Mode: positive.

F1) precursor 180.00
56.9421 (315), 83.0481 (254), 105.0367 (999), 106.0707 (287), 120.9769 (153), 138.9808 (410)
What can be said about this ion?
Reads as inorganic or metal-containing ion. A better scan would help confirm this. Confidence 0.78. Elutes at 5.4 min.

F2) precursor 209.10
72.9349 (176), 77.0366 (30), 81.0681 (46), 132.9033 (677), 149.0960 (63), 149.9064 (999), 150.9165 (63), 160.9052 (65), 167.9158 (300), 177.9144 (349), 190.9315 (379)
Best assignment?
Reads as inorganic or metal-containing ion. Confidence 0.80. Elutes at 5.4 min.

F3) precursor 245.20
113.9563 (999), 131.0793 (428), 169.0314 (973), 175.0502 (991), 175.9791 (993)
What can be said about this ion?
Reads as inorganic or metal-containing ion. A better scan would help confirm this. Confidence 0.78. Elutes at 5.4 min.

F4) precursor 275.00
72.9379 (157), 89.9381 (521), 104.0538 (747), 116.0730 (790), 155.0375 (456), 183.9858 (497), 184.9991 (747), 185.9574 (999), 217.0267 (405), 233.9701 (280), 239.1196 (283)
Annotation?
Reads as inorganic or metal-containing ion. A better scan would help confirm this. Confidence 0.78. Elutes at 5.4 min.

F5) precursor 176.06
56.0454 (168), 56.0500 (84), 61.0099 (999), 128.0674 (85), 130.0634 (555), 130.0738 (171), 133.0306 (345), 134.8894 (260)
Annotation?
Reads as inorganic or metal-containing ion. A better scan would help confirm this. Confidence 0.78. Elutes at 5.4 min.

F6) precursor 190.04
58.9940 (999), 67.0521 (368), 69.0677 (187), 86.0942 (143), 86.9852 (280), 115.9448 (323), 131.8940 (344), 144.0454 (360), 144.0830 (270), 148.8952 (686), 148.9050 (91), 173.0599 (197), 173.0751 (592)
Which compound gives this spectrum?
Reads as inorganic or metal-containing ion. A better scan would help confirm this. Confidence 0.78. Elutes at 5.4 min.

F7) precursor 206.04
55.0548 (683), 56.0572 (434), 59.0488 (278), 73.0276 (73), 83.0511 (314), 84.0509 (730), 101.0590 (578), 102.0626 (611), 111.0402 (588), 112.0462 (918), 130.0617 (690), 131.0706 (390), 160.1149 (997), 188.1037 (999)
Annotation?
Not annotated. Elutes at 5.4 min.

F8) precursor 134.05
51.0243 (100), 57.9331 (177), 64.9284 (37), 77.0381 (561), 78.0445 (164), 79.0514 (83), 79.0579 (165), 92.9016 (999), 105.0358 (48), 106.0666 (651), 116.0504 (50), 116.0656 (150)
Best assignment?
Reads as inorganic or metal-containing ion. A better scan would help confirm this. Confidence 0.78. Elutes at 5.4 min.

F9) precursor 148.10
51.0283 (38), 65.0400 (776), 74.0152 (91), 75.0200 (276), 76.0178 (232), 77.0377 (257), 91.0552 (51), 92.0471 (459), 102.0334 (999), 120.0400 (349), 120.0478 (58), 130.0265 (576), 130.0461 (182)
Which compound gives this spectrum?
Reads as inorganic or metal-containing ion. A better scan would help confirm this. Confidence 0.78. Elutes at 5.4 min.

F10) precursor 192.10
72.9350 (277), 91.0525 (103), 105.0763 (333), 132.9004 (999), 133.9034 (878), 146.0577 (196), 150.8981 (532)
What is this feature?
Reads as inorganic or metal-containing ion. Confidence 0.80. The spectrum may be mixed. Elutes at 5.4 min.

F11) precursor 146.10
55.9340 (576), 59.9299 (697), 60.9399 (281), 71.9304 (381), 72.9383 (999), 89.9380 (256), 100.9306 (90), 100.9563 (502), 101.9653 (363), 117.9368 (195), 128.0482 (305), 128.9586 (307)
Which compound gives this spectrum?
Reads as inorganic or metal-containing ion. Confidence 0.80. Elutes at 5.4 min.

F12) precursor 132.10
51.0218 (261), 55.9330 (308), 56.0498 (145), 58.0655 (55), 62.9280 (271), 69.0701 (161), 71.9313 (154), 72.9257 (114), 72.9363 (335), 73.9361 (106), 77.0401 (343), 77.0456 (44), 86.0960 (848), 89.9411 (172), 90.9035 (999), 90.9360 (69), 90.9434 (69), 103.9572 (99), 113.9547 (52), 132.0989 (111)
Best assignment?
Low-mass fragments fit 86.0960 C5H12N+, 58.0655 C3H8N+, 56.0498 C3H6N+. Commonly read as 86.0960 (leucine or isoleucine immonium), though other structures fit. The spectrum may be mixed. Elutes at 5.4 min.

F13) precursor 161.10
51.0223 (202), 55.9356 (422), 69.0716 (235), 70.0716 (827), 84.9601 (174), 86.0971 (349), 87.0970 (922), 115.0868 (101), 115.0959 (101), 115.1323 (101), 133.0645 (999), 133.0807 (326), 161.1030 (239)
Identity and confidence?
Reads as inorganic or metal-containing ion. A better scan would help confirm this. Confidence 0.78. Elutes at 5.4 min.

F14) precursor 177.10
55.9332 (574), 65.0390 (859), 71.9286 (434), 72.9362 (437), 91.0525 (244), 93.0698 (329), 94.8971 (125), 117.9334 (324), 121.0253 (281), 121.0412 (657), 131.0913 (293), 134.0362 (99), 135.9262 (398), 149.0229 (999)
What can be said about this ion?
Reads as inorganic or metal-containing ion. A better scan would help confirm this. Confidence 0.78. Elutes at 5.4 min.

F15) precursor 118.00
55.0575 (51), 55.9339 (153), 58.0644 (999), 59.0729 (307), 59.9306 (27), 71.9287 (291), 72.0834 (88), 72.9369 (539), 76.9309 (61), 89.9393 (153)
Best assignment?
Reads as inorganic or metal-containing ion. Confidence 0.80. Elutes at 5.4 min.

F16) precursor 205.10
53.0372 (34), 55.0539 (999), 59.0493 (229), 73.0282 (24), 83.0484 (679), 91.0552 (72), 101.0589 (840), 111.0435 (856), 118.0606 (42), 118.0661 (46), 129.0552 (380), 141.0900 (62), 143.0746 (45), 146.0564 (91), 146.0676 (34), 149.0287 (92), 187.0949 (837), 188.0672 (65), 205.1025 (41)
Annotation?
Reads as inorganic or metal-containing ion. A better scan would help confirm this. Confidence 0.78. Elutes at 5.4 min.

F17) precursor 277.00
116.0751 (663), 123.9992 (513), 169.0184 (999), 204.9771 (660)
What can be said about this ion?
Reads as inorganic or metal-containing ion. A better scan would help confirm this. Confidence 0.78. Elutes at 5.4 min.

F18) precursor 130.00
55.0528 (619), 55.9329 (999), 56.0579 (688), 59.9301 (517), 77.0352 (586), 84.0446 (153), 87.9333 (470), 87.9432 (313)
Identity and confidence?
Reads as inorganic or metal-containing ion. A better scan would help confirm this. Confidence 0.78. Elutes at 5.4 min.

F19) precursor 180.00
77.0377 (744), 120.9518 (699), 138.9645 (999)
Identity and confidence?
Reads as inorganic or metal-containing ion. A better scan would help confirm this. Confidence 0.78. Elutes at 5.4 min.

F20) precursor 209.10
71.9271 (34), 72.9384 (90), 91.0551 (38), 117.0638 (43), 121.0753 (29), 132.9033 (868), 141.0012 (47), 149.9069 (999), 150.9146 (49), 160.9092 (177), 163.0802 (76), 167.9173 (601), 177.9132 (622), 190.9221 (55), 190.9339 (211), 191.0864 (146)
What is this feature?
Reads as inorganic or metal-containing ion. Confidence 0.80. Elutes at 5.4 min.

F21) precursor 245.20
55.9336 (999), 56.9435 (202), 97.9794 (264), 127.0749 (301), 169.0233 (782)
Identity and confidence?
Reads as inorganic or metal-containing ion. A better scan would help confirm this. Confidence 0.78. Elutes at 5.4 min.

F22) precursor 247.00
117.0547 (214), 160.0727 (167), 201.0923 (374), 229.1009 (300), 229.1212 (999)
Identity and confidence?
Reads as inorganic or metal-containing ion. A better scan would help confirm this. Confidence 0.78. Elutes at 5.4 min.

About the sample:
Sample origin: Mus musculus
Instrument: ABI Sciex 5600 TripleTOF
Genotype: wild type
Treatment: none (chow diet)
Material: serum
Sample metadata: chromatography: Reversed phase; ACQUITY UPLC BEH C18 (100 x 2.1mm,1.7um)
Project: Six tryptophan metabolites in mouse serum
